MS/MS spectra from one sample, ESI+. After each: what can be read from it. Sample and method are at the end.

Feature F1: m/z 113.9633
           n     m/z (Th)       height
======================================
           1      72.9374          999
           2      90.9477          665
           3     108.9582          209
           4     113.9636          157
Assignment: Reads as iron adduct ion (FeC2H4NO+). Retention time: 2.4 min.

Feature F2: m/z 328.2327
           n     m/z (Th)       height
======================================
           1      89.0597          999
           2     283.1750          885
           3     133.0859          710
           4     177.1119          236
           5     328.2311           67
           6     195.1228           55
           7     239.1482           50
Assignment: Precursor loses C2H7N to 283.1750. Fragments: 283.1750 C12H27O7+, 89.0597 C4H9O2+. [M+NH4]+ of C14H30O7; best candidate, uncertain: CCOCCOCCOCCOCCOCCOCCO. Retention time: 1.8 min.
Ranked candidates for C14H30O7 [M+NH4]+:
- CCOCCOCCOCCOCCOCCOCCO 63%
- not listed 37%

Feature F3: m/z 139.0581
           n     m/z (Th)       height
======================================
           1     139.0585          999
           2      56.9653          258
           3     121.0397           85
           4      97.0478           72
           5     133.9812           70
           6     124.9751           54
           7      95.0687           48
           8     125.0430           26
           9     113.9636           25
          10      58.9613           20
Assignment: Precursor loses C2H2O to 97.0478, CO2 to 95.0687. Best ion formula, uncertain: C7H8NO2+. The selected precursor is its M+1 isotope peak. Retention time: 0.4 min.

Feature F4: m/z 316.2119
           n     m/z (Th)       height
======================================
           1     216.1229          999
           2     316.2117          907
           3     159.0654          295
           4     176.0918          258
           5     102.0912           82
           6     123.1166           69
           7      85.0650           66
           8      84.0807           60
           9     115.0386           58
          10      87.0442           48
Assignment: [M+H]+ of C16H29NO5; best candidate, uncertain: COC(=O)CCC(=O)OCCN1C(C)(C)CC(O)CC1(C)C. Retention time: 1.1 min.
Ranked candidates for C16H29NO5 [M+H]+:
- COC(=O)CCC(=O)OCCN1C(C)(C)CC(O)CC1(C)C 65%
- C=C(CC(=O)OC)OOCCN1C(C)(C)CC(O)CC1(C)C 6%
- COC(=O)CCC(=O)OCCN1C(C)(C)CCC(O)C1(C)C 3%
- not listed 26%

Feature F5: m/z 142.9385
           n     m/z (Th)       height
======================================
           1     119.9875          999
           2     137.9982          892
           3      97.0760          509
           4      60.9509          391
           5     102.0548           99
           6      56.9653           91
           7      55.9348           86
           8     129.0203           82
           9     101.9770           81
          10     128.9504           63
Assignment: No formula scored well. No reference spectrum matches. Retention time: 0.4 min.

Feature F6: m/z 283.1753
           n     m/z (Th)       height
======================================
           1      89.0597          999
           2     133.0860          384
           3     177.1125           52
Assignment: Fragments: 177.1125 C8H17O4+, 133.0860 C6H13O3+, 89.0597 C4H9O2+. [M+H]+ of C12H26O7, probably Hexaethylene glycol, OCCOCCOCCOCCOCCOCCO. Retention time: 1.4 min.
Ranked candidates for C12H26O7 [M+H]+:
- Hexaethylene glycol, OCCOCCOCCOCCOCCOCCO 75%
- not listed 25%

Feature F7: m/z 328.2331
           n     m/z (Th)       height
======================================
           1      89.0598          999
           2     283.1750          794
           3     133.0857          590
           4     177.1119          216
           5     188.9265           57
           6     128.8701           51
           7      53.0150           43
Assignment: Precursor loses C2H7N to 283.1750. Main product ions: 283.1750 C12H27O7+, 133.0857 C6H13O3+, 89.0598 C4H9O2+. [M+NH4]+ of C14H30O7; best candidate, uncertain: CCOCCOCCOCCOCCOCCOCCO. Retention time: 1.4 min.
Ranked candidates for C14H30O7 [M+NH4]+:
- CCOCCOCCOCCOCCOCCOCCO 63%
- not listed 37%

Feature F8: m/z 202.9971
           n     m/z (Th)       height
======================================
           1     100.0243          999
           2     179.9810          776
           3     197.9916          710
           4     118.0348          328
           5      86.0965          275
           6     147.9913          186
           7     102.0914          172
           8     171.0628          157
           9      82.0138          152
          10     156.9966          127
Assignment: Reads as magnesium adduct ion (MgC4H7N2O4S+). Retention time: 0.4 min.

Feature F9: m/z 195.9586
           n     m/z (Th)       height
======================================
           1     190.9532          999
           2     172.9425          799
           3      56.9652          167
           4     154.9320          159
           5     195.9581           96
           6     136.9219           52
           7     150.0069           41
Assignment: Reads as inorganic or metal-containing ion. Retention time: 0.4 min.

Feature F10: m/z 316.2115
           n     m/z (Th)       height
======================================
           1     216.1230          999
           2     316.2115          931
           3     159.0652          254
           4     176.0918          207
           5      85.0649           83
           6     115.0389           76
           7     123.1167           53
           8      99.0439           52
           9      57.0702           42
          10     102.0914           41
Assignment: Fragment formulas: 216.1230 C10H18NO4+, 176.0918 C7H14NO4+, 159.0652 C7H11O4+, 123.1167 C9H15+, 115.0389 C5H7O3+, 85.0649 C5H9O+. [M+H]+ of C16H29NO5; best candidate, uncertain: COC(=O)CCC(=O)OCCN1C(C)(C)CC(O)CC1(C)C. Retention time: 1.5 min.
Ranked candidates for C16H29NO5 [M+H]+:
- COC(=O)CCC(=O)OCCN1C(C)(C)CC(O)CC1(C)C 66%
- C=C(CC(=O)OC)OOCCN1C(C)(C)CC(O)CC1(C)C 6%
- COC(=O)CCC(=O)OCCN1C(C)(C)CCC(O)C1(C)C 3%
- not listed 25%

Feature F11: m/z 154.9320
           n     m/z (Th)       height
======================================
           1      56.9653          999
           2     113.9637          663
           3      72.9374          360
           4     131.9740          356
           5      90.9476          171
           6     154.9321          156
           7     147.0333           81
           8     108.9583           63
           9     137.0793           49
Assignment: Reads as inorganic or metal-containing ion. Retention time: 0.5 min.

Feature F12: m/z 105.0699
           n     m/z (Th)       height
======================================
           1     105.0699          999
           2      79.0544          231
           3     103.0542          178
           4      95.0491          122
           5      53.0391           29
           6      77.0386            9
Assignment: Composition C8H9+; not identified further. Retention time: 0.6 min.

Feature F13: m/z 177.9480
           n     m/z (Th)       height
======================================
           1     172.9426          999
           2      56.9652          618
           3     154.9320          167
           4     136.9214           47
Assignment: Reads as inorganic or metal-containing ion. Retention time: 0.4 min.

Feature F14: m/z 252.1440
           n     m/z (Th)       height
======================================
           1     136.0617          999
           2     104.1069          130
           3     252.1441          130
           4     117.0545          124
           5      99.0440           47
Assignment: Best ion formula, uncertain: C10H22NO6+. This scan alone may not settle the call. Retention time: 0.5 min.

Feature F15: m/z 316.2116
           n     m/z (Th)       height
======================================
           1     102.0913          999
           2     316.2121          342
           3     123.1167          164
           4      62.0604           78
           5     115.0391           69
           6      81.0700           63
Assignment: Fragments: 123.1167 C9H15+, 102.0913 C5H12NO+, 62.0604 C2H8NO+. Ion C16H30NO5+, likely [M+H]+ of C16H29NO5; structure open. Retention time: 1.9 min.
Ranked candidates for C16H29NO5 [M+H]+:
- COC(=O)CCC(=O)OCCN1C(C)(C)CC(O)CC1(C)C 11%
- CC1(C)CC(OC(=O)CCCC(=O)O)CC(C)(C)N1CCO (in silico) 3%
- COC(=O)CCC(=O)OC1CC(C)(C)N(CCO)C(C)(C)C1 (in silico) 3%
- not listed 83%

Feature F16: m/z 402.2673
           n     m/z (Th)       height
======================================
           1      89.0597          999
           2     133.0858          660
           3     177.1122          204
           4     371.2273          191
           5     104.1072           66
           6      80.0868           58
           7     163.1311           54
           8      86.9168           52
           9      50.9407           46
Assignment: Small ions: 133.0858 C6H13O3+, 104.1072 C5H14NO+, 89.0597 C4H9O2+. Often a marker: 133.0858 (polyethylene glycol unit), 89.0597 (polyethylene glycol unit); isomers are possible. No formula scored well. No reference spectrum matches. Retention time: 2.5 min.

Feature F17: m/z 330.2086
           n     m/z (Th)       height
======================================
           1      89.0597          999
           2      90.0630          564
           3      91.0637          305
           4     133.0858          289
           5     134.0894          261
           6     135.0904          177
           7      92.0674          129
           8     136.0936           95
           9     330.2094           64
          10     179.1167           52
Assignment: Small ions: 133.0858 C6H13O3+, 89.0597 C4H9O2+. Often a marker: 133.0858 (polyethylene glycol unit), 89.0597 (polyethylene glycol unit); isomers are possible. No formula scored well. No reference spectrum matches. Retention time: 2.2 min.

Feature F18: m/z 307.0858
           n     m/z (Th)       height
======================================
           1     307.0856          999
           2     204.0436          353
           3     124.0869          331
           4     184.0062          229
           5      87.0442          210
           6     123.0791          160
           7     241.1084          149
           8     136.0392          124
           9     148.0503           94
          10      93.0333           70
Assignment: Assigned ions: 241.1084 C13H13N4O+, 204.0436 C6H10N3O3S+, 184.0062 C7H6NO3S+, 136.0392 C7H6NO2+, 124.0869 C6H10N3+, 87.0442 C4H7O2+. [M+H]+ of C13H14N4O3S, probably Cc1cc(C)nc(NS(=O)(=O)c2ccc(NC=O)cc2)n1. Retention time: 2.4 min.
Ranked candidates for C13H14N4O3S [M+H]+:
- Cc1cc(C)nc(NS(=O)(=O)c2ccc(NC=O)cc2)n1 72%
- not listed 28%

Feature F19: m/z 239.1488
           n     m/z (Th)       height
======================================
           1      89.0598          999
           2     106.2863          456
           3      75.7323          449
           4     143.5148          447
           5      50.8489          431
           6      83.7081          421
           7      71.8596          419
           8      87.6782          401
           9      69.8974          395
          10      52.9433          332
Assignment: [M+H]+ of C10H22O6; best candidate, uncertain: pentaethylene glycol, OCCOCCOCCOCCOCCO. Much of the strong signal is not assigned to this ion. Retention time: 2.2 min.

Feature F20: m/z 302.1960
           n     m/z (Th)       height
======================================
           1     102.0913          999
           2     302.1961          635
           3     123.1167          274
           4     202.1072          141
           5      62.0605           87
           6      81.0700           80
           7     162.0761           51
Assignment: Tentatively CC1(C)CC(OC(=O)CCC(=O)O)CC(C)(C)N1CCO or a related isomer (C15H27NO5, [M+H]+). Retention time: 0.5 min.
Ranked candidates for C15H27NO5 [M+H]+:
- CC1(C)CC(O)CC(C)(C)N1CCOC(=O)CCC(=O)O 30%
- CC1(C)CC(OC(=O)CCC(=O)O)CC(C)(C)N1CCO 30%
- not listed 40%

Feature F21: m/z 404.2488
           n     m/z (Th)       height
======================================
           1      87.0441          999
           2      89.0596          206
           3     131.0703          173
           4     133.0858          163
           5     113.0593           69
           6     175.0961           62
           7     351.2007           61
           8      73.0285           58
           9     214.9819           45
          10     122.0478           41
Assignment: Best ion formula, uncertain: C16H38NO10+. Another ion of the same compound would help confirm this. Retention time: 2.4 min.

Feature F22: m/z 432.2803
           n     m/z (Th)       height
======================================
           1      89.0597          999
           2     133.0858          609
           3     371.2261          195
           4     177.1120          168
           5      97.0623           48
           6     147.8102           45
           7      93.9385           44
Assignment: Assigned ions: 177.1120 C8H17O4+, 133.0858 C6H13O3+, 89.0597 C4H9O2+. [M+NH4]+ of C18H38O10, probably Nonaethylene glycol, OCCOCCOCCOCCOCCOCCOCCOCCOCCO. Retention time: 2.4 min.
Ranked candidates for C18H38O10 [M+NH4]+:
- Nonaethylene glycol, OCCOCCOCCOCCOCCOCCOCCOCCOCCO 86%
- not listed 14%

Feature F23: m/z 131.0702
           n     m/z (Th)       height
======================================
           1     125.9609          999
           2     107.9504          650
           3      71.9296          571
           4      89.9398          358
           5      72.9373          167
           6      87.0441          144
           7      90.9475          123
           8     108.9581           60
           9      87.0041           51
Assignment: Reads as inorganic or metal-containing ion. Retention time: 2.3 min.

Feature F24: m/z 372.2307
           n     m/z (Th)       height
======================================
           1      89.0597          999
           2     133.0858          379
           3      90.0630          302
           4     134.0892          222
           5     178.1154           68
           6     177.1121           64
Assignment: [M+H]+ of C16H34O9, probably Octaethylene glycol, OCCOCCOCCOCCOCCOCCOCCOCCO. Class: Organooxygen compounds. The selected precursor is its M+1 isotope peak. Retention time: 2.5 min.

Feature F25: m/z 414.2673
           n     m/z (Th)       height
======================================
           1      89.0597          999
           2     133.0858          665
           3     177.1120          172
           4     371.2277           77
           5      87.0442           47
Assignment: Small ions: 133.0858 C6H13O3+, 89.0597 C4H9O2+. Often a marker: 133.0858 (polyethylene glycol unit), 89.0597 (polyethylene glycol unit); isomers are possible. No formula scored well. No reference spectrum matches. Retention time: 2.5 min.

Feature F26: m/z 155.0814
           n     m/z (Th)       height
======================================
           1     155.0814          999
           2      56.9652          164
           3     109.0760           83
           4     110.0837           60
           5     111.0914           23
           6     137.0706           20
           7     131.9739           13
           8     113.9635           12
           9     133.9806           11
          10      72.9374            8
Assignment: Precursor loses H2O to 137.0706, CO2 to 111.0914, CH2O2 to 109.0760. Main product ions: 137.0706 C7H9N2O+, 111.0914 C6H11N2+, 109.0760 C6H9N2+. Ion C7H11N2O2+, likely [M+H]+ of C7H10N2O2; structure open. Retention time: 0.4 min.

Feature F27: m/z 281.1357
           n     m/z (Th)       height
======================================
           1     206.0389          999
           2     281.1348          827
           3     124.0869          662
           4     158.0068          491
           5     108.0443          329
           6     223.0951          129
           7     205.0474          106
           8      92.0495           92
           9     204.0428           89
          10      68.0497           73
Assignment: Best ion formula, uncertain: C13H22NaO5+. This scan alone may not settle the call. Retention time: 2.3 min.

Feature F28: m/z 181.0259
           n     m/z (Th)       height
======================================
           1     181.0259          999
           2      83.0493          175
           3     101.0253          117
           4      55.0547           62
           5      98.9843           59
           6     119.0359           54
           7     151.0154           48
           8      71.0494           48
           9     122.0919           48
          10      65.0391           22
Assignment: Precursor loses CH2O to 151.0154, H3PO4 to 83.0493. Main product ions: 151.0154 C4H8O4P+, 98.9843 H4O4P+, 83.0493 C5H7O+, 55.0547 C4H7+. Best ion formula, uncertain: C5H10O5P+. Retention time: 0.4 min.
Ranked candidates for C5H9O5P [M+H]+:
- O=P12OCC(CO)(CO1)CO2 15%
- O=P1(O)OCC2(COC2)CO1 (in silico) 4%
- not listed 81%

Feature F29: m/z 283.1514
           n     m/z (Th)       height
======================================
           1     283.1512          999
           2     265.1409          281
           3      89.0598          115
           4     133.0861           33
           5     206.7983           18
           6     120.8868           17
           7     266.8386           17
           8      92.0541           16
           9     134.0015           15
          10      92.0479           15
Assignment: Precursor loses H2O to 265.1409. Main product ions: 265.1409 C13H22NaO4+, 133.0861 C6H13O3+, 89.0598 C4H9O2+. Ion C13H24NaO5+, likely [M+Na]+ of C13H24O5; structure open. Retention time: 2.4 min.

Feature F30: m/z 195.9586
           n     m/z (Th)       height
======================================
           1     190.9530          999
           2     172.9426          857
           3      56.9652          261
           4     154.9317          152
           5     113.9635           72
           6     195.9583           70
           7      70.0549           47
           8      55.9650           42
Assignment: Reads as inorganic or metal-containing ion. Retention time: 0.8 min.

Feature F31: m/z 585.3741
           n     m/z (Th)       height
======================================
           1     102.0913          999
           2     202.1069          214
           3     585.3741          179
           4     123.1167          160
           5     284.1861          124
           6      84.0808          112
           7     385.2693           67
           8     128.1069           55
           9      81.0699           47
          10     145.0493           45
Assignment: Main product ions: 284.1861 C15H26NO4+, 202.1069 C9H16NO4+, 123.1167 C9H15+, 102.0913 C5H12NO+. Best ion formula, uncertain: C30H53N2O9+. Retention time: 2.4 min.
Ranked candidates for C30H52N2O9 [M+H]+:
- CC1(C)CC(OC(=O)CCC(=O)OC2CC(C)(C)N(CCOC(=O)CCC(=O)O)C(C)(C)C2)CC(C)(C)N1CCO (in silico) 10%
- not listed 90%

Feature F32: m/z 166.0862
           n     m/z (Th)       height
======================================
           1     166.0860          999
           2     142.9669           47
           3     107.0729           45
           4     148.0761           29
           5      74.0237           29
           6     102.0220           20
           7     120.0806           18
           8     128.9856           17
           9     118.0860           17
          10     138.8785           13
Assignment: Precursor loses H2O to 148.0761, CH2O2 to 120.0806. Assigned ions: 148.0761 C9H10NO+, 120.0806 C8H10N+, 74.0237 C2H4NO2+. Ion C9H12NO2+, likely [M+H]+ of C9H11NO2; structure open. Retention time: 0.4 min.
Ranked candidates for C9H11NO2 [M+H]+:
- 5,6,7,8-tetrahydroisoquinoline-7,8-diol, OC1CCc2ccncc2C1O 12%
- 1,5-dimethyl-6-methylidenepyridine-3-carboxylic acid, C=C1C(C)=CC(C(=O)O)=CN1C 5%
- not listed 83%

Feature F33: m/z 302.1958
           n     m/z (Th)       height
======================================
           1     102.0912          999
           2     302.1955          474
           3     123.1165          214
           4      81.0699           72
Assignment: Fragments: 123.1165 C9H15+, 102.0912 C5H12NO+, 81.0699 C6H9+. [M+H]+ of C15H27NO5; best candidate, uncertain: CC1(C)CC(OC(=O)CCC(=O)O)CC(C)(C)N1CCO. Retention time: 0.9 min.
Ranked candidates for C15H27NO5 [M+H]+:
- CC1(C)CC(OC(=O)CCC(=O)O)CC(C)(C)N1CCO 64%
- CC1(C)CC(O)CC(C)(C)N1CCOC(=O)CCC(=O)O 5%
- CCON1C(C)(C)CC(OC(=O)CCC(=O)O)CC1(C)C 4%
- CC(O)N1C(C)(C)CC(OC(=O)CCC(=O)O)CC1(C)C 3%
- not listed 24%

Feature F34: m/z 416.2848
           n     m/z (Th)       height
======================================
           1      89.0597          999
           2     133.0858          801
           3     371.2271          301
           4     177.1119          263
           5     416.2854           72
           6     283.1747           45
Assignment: Precursor loses C2H7N to 371.2271. Ion C18H42NO9+, likely [M+NH4]+ of C18H38O9; structure open. Retention time: 2.5 min.
Ranked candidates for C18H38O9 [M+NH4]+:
- 3,6,9,12,15,18,21,24-octaoxahexacosan-1-ol, CCOCCOCCOCCOCCOCCOCCOCCOCCO 41%
- not listed 59%

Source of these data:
Source given for the study: environmental samples
Acquired on: Q Exactive
Sample: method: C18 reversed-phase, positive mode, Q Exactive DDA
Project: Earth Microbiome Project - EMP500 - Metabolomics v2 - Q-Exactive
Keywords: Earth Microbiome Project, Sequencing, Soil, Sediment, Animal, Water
